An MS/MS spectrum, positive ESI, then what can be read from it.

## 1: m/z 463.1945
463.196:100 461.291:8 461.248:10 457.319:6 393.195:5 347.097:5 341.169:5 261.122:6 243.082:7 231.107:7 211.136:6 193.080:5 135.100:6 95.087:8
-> By mass alone: 135.100 C6H15O3+, 95.087 C7H11+. Retention 4.8 min.

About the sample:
Source given for the study: environmental samples
Acquired on: maXis
Treatment: cadaver decomposition
Material: soil swab near human cadaver
Method: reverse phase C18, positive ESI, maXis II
Setting: temperate forest facility
Title: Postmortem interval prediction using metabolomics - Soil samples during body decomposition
